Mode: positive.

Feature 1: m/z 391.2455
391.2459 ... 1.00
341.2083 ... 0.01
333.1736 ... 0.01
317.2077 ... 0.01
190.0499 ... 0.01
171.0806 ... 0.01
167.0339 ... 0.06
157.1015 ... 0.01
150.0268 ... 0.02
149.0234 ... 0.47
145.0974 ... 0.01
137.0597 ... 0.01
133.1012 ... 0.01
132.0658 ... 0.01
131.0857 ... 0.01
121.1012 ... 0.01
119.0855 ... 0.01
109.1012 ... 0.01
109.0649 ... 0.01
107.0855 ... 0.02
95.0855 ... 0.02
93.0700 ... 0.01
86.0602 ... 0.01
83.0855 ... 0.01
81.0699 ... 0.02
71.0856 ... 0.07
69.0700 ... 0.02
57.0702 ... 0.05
C21H36NaO5+; most likely C21H36O5 as [M+Na]+. No structure assigned. This scan alone may not settle the call. (p = 0.88). RT 370 s.
Peak assignments: 57.0702: C4H9+; 71.0856: C5H11+; 107.0855: C8H11+; 149.0234: C8H5O3+; 167.0339: C8H7O4+; 391.2459: precursor

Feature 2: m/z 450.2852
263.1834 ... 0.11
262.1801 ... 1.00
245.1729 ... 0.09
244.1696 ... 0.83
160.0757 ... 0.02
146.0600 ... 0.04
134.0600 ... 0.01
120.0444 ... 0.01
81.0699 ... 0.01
Best ion formula, uncertain: C25H40NO6+. This scan alone may not settle the call. (p = 0.77). RT 380 s.
Peak assignments: 146.0600: C9H8NO+; 244.1696: C16H22NO+; 262.1801: C16H24NO2+

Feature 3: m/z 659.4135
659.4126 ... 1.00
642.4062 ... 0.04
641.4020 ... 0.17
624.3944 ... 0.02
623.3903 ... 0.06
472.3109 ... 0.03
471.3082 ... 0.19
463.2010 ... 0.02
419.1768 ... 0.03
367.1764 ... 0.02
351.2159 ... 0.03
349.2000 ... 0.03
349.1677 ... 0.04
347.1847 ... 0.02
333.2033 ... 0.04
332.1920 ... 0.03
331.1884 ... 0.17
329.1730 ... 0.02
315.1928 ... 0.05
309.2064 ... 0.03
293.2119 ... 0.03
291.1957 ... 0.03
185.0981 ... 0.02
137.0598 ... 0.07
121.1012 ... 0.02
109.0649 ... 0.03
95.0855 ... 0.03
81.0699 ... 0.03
Best ion formula, uncertain: C36H60NaO9+. (p = 0.84). RT 376 s.
Peak assignments: 81.0699: C6H9+; 95.0855: C7H11+; 109.0649: C7H9O+; 137.0598: C8H9O2+; 291.1957: C18H27O3+; 293.2119: C18H29O3+; 309.2064: C18H29O4+; 315.1928: C18H28NaO3+; 329.1730: C18H26NaO4+; 331.1884: C18H28NaO4+; 333.2033: C18H30NaO4+; 347.1847: C20H27O5+; 349.2000: C20H29O5+; 351.2159: C20H31O5+; 367.1764: C19H27O7+; 471.3082: C27H44NaO5+; 641.4020: C36H58NaO8+ loss of H2O; 659.4126: precursor

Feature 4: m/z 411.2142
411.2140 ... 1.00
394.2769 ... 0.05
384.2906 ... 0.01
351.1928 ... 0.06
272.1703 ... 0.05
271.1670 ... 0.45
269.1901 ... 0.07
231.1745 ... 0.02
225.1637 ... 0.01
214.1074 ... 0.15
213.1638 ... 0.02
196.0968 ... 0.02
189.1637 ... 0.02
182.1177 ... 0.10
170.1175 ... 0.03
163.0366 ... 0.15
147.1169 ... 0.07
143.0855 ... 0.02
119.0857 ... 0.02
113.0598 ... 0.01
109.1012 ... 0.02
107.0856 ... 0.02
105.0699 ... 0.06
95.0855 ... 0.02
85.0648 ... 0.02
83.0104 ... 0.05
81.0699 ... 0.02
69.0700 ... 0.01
C23H32NaO5+; most likely C23H32O5 as [M+Na]+. No structure assigned. (p = 0.89). RT 380 s.
Peak assignments: 81.0699: C6H9+; 83.0104: C2H4NaO2+; 85.0648: C5H9O+; 95.0855: C7H11+; 105.0699: C8H9+; 119.0857: C9H11+; 147.1169: C11H15+; 163.0366: C7H8NaO3+; 189.1637: C14H21+; 213.1638: C16H21+; 269.1901: C19H25O+; 271.1670: C16H24NaO2+; 351.1928: C21H28NaO3+ loss of C2H4O2; 411.2140: precursor
Candidates for C23H32O5 [M+Na]+, with the chance of each: 0.11 Tricycloalternarene b, CC(=O)OCC(C)=CCCC(C)C1=CCC2(C)OC3=C(CC12)C(=O)C(O)CC3; 0.89 something else

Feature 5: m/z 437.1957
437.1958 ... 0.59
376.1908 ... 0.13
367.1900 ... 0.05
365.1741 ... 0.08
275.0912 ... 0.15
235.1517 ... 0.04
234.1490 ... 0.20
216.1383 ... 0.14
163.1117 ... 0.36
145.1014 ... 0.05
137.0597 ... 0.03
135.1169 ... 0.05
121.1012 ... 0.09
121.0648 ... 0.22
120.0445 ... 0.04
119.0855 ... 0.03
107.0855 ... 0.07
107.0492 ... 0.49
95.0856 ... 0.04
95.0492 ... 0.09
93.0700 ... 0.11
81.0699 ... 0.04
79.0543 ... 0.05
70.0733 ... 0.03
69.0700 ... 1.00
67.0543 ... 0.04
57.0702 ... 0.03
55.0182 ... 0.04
Best ion formula, uncertain: C26H29O6+. (p = 0.56). RT 380 s.
Peak assignments: 69.0700: C5H9+; 79.0543: C6H7+; 81.0699: C6H9+; 93.0700: C7H9+; 95.0492: C6H7O+; 107.0492: C7H7O+; 107.0855: C8H11+; 121.0648: C8H9O+; 135.1169: C10H15+; 145.1014: C11H13+; 163.1117: C11H15O+; 275.0912: C15H15O5+; 365.1741: C23H25O4+ loss of C3H4O2; 367.1900: C23H27O4+ loss of C3H2O2; 437.1958: precursor

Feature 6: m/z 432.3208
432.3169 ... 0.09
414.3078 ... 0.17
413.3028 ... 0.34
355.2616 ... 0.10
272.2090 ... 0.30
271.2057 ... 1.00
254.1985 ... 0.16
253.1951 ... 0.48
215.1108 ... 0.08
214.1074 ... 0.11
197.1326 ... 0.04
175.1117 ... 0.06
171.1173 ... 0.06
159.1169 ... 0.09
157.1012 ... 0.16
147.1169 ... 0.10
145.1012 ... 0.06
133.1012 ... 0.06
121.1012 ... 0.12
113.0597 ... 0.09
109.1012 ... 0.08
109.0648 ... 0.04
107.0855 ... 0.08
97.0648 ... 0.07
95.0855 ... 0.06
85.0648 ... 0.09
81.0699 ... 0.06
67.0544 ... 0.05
Formula candidates: C25H42N3O3+ 0.60. Top candidate: [M+H]+ of C25H41N3O3. If C25H42N3O3+: fragment formulas: 271.2057 C19H27O+, 253.1951 C19H25+, 197.1326 C15H17+, 175.1117 C12H15O+, 171.1173 C13H15+, 159.1169 C12H15+, 157.1012 C12H13+, 147.1169 C11H15+, 145.1012 C11H13+, 113.0597 C6H9O2+, 109.1012 C8H13+, 109.0648 C7H9O+, 107.0855 C8H11+, 97.0648 C6H9O+, 95.0855 C7H11+, 85.0648 C5H9O+, 81.0699 C6H9+, 67.0544 C5H7+. RT 376 s.

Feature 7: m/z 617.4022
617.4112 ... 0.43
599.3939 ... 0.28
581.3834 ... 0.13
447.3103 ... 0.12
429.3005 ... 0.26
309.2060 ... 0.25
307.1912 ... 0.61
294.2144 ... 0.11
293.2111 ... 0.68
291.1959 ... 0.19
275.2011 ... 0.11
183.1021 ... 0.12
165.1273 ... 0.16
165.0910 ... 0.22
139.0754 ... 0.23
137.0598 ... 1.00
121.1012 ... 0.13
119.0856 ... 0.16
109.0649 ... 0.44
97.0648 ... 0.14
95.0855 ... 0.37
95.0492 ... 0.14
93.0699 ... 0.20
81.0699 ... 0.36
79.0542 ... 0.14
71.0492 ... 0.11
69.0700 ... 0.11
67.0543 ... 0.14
Best ion formula, uncertain: C36H57O8+. Another ion of the same compound would help confirm this. (p = 0.84). RT 371 s.
Peak assignments: 67.0543: C5H7+; 69.0700: C5H9+; 71.0492: C4H7O+; 79.0542: C6H7+; 81.0699: C6H9+; 93.0699: C7H9+; 95.0492: C6H7O+; 95.0855: C7H11+; 97.0648: C6H9O+; 109.0649: C7H9O+; 119.0856: C9H11+; 137.0598: C8H9O2+; 139.0754: C8H11O2+; 165.0910: C10H13O2+; 165.1273: C11H17O+; 183.1021: C10H15O3+; 275.2011: C18H27O2+; 291.1959: C18H27O3+; 293.2111: C18H29O3+; 307.1912: C18H27O4+; 309.2060: C18H29O4+; 429.3005: C27H41O4+; 447.3103: C27H43O5+; 581.3834: C36H53O6+ loss of 2 H2O; 599.3939: C36H55O7+ loss of H2O; 617.4112: precursor

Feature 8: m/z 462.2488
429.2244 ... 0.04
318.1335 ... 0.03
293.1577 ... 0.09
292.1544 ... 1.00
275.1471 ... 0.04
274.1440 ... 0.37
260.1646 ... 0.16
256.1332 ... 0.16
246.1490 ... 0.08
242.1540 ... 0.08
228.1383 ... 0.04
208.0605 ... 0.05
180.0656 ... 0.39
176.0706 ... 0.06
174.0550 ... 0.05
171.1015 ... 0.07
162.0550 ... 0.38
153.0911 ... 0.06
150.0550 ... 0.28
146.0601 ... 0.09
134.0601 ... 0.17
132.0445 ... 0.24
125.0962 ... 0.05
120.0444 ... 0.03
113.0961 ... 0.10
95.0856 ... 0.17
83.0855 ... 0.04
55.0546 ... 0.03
Formula candidates: C25H36NO7+ 0.83. If C25H36NO7+: fragment formulas: 292.1544 C16H22NO4+, 274.1440 C16H20NO3+, 260.1646 C16H22NO2+, 256.1332 C16H18NO2+, 246.1490 C15H20NO2+, 242.1540 C16H20NO+, 208.0605 C10H10NO4+, 180.0656 C9H10NO3+, 176.0706 C10H10NO2+, 174.0550 C10H8NO2+, 171.1015 C9H15O3+, 162.0550 C9H8NO2+, 153.0911 C9H13O2+, 150.0550 C8H8NO2+, 125.0962 C8H13O+, 113.0961 C7H13O+, 95.0856 C7H11+, 83.0855 C6H11+. RT 382 s.

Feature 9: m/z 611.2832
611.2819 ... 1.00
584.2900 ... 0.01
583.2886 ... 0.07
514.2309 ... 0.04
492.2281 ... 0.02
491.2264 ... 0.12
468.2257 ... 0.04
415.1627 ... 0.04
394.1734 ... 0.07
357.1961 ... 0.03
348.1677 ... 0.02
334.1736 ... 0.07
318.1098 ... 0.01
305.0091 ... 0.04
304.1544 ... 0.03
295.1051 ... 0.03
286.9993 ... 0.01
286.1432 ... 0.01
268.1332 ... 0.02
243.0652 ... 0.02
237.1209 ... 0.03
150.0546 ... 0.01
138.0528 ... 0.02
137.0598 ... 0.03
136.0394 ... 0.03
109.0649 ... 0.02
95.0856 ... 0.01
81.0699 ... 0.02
Best ion formula, uncertain: C33H40N4NaO6+. (p = 0.58). RT 370 s.
Peak assignments: 81.0699: C6H9+; 95.0856: C7H11+; 109.0649: C7H9O+; 136.0394: C7H6NO2+; 137.0598: C8H9O2+; 138.0528: C5H9NNaO2+; 150.0546: C8H8NO2+; 237.1209: C10H18N2NaO3+; 268.1332: C17H18NO2+; 286.1432: C17H20NO3+; 295.1051: C15H16N2NaO3+; 304.1544: C17H22NO4+; 318.1098: C18H17NNaO3+; 334.1736: C15H25N3NaO4+; 348.1677: C19H23N3NaO2+; 357.1961: C24H25N2O+; 394.1734: C20H25N3NaO4+; 468.2257: C27H31N3NaO3+; 491.2264: C25H32N4NaO5+; 514.2309: C28H33N3NaO5+ loss of C5H7NO; 583.2886: C32H40N4NaO5+ loss of CO; 611.2819: precursor
Candidates for C33H40N4O6 [M+Na]+, with the chance of each: 0.13 CC(C)C1NC(=O)C2CCCN2C(=O)C(Cc2ccccc2)NC(=O)C(Cc2ccccc2)OC(=O)C2CCCN2C1=O (in silico); 0.87 something else

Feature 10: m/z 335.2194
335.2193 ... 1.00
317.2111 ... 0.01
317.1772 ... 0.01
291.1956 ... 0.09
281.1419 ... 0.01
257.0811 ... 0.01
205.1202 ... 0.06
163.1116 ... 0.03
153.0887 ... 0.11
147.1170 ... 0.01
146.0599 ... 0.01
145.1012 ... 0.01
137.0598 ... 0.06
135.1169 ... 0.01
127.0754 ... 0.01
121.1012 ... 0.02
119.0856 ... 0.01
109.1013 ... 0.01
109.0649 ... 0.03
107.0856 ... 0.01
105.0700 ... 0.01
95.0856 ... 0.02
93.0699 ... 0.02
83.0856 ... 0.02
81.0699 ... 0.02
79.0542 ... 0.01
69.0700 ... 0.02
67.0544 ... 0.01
C18H32NaO4+; most likely C18H32O4 as [M+Na]+. No structure assigned. This scan alone may not settle the call. (p = 0.91). RT 380 s.
Peak assignments: 67.0544: C5H7+; 69.0700: C5H9+; 79.0542: C6H7+; 81.0699: C6H9+; 83.0856: C6H11+; 93.0699: C7H9+; 95.0856: C7H11+; 105.0700: C8H9+; 107.0856: C8H11+; 109.0649: C7H9O+; 109.1013: C8H13+; 119.0856: C9H11+; 127.0754: C7H11O2+; 135.1169: C10H15+; 137.0598: C8H9O2+; 145.1012: C11H13+; 147.1170: C11H15+; 153.0887: C7H14NaO2+; 163.1116: C11H15O+; 205.1202: C11H18NaO2+; 335.2193: precursor

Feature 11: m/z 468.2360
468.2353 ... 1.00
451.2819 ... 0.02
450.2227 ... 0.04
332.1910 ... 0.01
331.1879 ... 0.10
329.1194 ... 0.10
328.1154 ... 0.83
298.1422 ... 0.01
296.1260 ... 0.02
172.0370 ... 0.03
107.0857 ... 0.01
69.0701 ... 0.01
Best ion formula, uncertain: C25H35NNaO6+. This scan alone may not settle the call. (p = 0.68). RT 379 s.
Peak assignments: 328.1154: C16H19NNaO5+; 331.1879: C18H28NaO4+; 468.2353: precursor

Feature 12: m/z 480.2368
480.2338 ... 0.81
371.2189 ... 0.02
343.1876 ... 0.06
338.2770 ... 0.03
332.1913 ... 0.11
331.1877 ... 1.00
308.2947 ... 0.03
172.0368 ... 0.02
Formula candidates: C21H39NO9P+ 0.12. RT 375 s.

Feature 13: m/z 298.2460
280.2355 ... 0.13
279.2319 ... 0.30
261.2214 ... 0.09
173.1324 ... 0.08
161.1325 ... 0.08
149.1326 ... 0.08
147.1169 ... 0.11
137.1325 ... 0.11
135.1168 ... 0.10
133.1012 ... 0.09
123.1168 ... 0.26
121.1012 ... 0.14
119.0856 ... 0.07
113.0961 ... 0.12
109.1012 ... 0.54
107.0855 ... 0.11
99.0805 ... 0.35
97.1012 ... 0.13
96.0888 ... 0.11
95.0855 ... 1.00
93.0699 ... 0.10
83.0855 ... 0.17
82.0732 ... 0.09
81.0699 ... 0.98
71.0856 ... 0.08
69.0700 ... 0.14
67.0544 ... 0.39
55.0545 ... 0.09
The ion is C18H33O3+. The selected precursor is its M+1 isotope peak. (p = 0.92). RT 378 s.

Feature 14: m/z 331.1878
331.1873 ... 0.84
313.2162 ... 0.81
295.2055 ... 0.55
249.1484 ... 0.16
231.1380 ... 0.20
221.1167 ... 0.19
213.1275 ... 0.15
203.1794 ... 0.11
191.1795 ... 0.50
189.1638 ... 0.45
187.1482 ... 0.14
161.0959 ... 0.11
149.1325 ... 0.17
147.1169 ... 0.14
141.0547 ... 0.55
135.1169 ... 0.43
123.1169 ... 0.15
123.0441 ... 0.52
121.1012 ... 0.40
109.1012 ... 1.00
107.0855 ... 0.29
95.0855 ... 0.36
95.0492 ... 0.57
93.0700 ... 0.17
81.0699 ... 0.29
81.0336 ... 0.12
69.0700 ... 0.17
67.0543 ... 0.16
Best ion formula, uncertain: C18H28NaO4+. This scan alone may not settle the call. (p = 0.83). RT 373 s.
Peak assignments: 67.0543: C5H7+; 69.0700: C5H9+; 81.0336: C5H5O+; 81.0699: C6H9+; 93.0700: C7H9+; 95.0492: C6H7O+; 95.0855: C7H11+; 107.0855: C8H11+; 109.1012: C8H13+; 123.0441: C7H7O2+; 123.1169: C9H15+; 135.1169: C10H15+; 141.0547: C7H9O3+; 147.1169: C11H15+; 149.1325: C11H17+; 161.0959: C11H13O+; 187.1482: C14H19+; 189.1638: C14H21+; 191.1795: C14H23+; 203.1794: C15H23+; 213.1275: C15H17O+; 221.1167: C13H17O3+; 231.1380: C15H19O2+; 249.1484: C15H21O3+ loss of C3H7NaO; 331.1873: precursor
Candidates for C18H28O4 [M+Na]+, with the chance of each: 0.18 5-O-Methylembelin, CCCCCCCCCCCC1=C(O)C(=O)C=C(OC)C1=O; 0.04 2-(2-heptoxyethoxy)ethyl benzoate, CCCCCCCOCCOCCOC(=O)c1ccccc1; 0.78 something else

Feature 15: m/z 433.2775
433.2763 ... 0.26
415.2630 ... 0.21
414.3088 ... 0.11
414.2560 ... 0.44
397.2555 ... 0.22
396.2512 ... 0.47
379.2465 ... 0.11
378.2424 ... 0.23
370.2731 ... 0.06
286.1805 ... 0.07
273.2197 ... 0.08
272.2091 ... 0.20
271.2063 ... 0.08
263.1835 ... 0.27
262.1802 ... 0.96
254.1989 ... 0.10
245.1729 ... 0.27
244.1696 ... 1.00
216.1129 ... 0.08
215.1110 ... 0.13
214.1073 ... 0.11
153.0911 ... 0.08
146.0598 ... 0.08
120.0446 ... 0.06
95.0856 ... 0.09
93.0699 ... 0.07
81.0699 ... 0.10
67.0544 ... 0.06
Fragments with one fitting formula: 153.0911 C9H13O2+, 95.0856 C7H11+, 93.0699 C7H9+, 81.0699 C6H9+, 67.0544 C5H7+. RT 382 s.

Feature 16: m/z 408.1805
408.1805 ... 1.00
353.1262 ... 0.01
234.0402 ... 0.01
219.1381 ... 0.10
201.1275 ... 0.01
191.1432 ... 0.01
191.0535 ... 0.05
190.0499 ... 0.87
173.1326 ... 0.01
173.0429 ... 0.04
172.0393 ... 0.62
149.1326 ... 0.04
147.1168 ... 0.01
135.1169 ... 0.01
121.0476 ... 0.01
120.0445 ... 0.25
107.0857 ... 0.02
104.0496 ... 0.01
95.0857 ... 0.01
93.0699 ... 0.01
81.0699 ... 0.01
Best ion formula, uncertain: C24H26NO5+. (p = 0.76). RT 376 s.
Peak assignments: 120.0445: C7H6NO+; 149.1326: C11H17+; 172.0393: C10H6NO2+; 190.0499: C10H8NO3+; 219.1381: C14H19O2+; 408.1805: precursor

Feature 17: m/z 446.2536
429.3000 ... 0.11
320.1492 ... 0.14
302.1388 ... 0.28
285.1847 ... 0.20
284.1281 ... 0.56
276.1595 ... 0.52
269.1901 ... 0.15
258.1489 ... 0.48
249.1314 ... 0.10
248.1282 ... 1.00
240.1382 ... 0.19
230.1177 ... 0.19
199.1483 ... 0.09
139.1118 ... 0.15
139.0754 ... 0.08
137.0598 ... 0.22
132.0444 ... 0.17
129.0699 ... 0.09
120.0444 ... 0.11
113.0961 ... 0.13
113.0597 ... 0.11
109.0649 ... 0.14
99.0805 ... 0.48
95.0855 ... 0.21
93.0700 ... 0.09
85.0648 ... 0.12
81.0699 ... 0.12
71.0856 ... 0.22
C25H36NO6+; most likely C25H35NO6 as [M+H]+. No structure assigned. (p = 0.76). RT 374 s.
Peak assignments: 71.0856: C5H11+; 81.0699: C6H9+; 85.0648: C5H9O+; 93.0700: C7H9+; 95.0855: C7H11+; 99.0805: C6H11O+; 109.0649: C7H9O+; 113.0597: C6H9O2+; 113.0961: C7H13O+; 120.0444: C7H6NO+; 129.0699: C10H9+; 132.0444: C8H6NO+; 137.0598: C8H9O2+; 139.0754: C8H11O2+; 139.1118: C9H15O+; 199.1483: C15H19+; 230.1177: C14H16NO2+; 240.1382: C16H18NO+; 248.1282: C14H18NO3+; 258.1489: C16H20NO2+; 269.1901: C19H25O+; 276.1595: C16H22NO3+; 284.1281: C17H18NO3+; 285.1847: C19H25O2+; 302.1388: C17H20NO4+; 320.1492: C17H22NO5+

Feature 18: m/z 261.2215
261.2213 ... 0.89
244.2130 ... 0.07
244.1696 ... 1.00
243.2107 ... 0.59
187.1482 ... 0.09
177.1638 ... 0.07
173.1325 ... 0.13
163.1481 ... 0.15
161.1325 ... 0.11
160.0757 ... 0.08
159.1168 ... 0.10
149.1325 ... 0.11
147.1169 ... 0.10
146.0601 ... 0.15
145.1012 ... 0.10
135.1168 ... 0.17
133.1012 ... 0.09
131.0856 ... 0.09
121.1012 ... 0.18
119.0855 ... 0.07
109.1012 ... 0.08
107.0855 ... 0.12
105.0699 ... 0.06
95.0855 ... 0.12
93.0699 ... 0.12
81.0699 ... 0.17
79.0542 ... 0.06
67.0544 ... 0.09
The ion is C18H29O+. (p = 1.00). RT 379 s.
Peak assignments: 67.0544: C5H7+; 79.0542: C6H7+; 81.0699: C6H9+; 93.0699: C7H9+; 95.0855: C7H11+; 105.0699: C8H9+; 107.0855: C8H11+; 109.1012: C8H13+; 119.0855: C9H11+; 131.0856: C10H11+; 135.1168: C10H15+; 145.1012: C11H13+; 147.1169: C11H15+; 149.1325: C11H17+; 159.1168: C12H15+; 161.1325: C12H17+; 163.1481: C12H19+ loss of C6H10O; 173.1325: C13H17+ loss of C5H12O; 177.1638: C13H21+ loss of C5H8O; 187.1482: C14H19+ loss of C4H10O; 243.2107: C18H27+ loss of H2O; 261.2213: precursor

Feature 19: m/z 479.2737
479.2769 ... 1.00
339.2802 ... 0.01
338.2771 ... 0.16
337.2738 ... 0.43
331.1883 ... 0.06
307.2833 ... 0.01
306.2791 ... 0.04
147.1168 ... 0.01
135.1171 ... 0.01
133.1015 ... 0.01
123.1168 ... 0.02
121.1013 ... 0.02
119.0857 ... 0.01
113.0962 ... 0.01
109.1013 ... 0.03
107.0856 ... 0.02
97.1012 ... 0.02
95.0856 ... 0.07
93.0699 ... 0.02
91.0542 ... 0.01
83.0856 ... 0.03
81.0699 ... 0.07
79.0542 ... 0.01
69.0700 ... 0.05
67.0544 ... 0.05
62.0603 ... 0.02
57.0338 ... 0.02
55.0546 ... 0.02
Fragments with one fitting formula: 109.1013 C8H13+, 95.0856 C7H11+, 93.0699 C7H9+, 83.0856 C6H11+, 81.0699 C6H9+, 69.0700 C5H9+, 67.0544 C5H7+, 62.0603 C2H8NO+, 55.0546 C4H7+. RT 370 s.

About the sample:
Source: Alternaria
Acquired on: Q Exactive
Method: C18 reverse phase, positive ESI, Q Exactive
Extract: ethyl acetate
Time: 3 weeks
Material: fungal culture extract
Data set: Chemical and Genetic Fungal Diversity
